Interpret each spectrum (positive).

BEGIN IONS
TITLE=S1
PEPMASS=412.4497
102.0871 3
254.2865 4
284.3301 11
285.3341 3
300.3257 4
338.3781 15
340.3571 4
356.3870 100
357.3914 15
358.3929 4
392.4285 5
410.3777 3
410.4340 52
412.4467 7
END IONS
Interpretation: Ion formula probably C27H58NO+. A better scan would help confirm this. Retention time: 642 s.

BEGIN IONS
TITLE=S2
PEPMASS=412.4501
255.2911 2
282.3161 4 C19H40N+
284.3351 5
285.3365 2
300.3243 10
338.3767 14
339.3792 8
356.3877 100 C23H50NO+
357.3906 21
358.3900 3
410.4336 30
412.4517 2 C27H58NO+ precursor
END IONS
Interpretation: Ion formula probably C27H58NO+. A better scan would help confirm this. Retention time: 644 s.

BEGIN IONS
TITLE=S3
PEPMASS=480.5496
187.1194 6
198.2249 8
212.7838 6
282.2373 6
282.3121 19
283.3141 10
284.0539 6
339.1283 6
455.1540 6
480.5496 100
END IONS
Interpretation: Ion formula probably C33H70N+. A better scan would help confirm this. Retention time: 644 s.

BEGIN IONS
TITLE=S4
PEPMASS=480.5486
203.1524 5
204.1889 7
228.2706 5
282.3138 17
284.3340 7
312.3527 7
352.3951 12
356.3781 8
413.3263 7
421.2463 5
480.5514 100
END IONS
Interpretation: Ion formula probably C33H70N+. Retention time: 647 s.

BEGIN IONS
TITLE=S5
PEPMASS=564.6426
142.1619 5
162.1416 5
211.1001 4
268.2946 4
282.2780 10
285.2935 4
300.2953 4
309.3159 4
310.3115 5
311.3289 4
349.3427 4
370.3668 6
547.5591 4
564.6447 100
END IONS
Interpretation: Ion formula probably C39H82N+. A better scan would help confirm this. Retention time: 651 s.

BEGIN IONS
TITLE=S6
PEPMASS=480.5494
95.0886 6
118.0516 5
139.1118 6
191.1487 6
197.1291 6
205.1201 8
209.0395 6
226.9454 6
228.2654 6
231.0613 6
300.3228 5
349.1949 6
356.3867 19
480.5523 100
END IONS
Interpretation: Ion formula probably C33H70N+. A better scan would help confirm this. Retention time: 655 s.

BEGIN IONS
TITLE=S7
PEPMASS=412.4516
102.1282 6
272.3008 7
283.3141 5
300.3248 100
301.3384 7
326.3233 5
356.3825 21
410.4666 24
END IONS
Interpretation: Ion formula C27H58NO+; adduct and structure open. A better scan would help confirm this. Retention time: 660 s.

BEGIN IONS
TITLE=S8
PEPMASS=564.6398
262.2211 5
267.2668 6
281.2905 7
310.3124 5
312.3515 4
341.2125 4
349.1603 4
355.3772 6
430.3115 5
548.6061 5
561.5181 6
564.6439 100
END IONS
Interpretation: Ion formula probably C39H82N+. A better scan would help confirm this. Retention time: 668 s.

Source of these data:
Sample origin: Trachymyrmex septentrionalis
Mass spectrometer: maXis
Method: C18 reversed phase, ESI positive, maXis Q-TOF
Material: ants
Extract: dichloromethane:methanol 2:1
Data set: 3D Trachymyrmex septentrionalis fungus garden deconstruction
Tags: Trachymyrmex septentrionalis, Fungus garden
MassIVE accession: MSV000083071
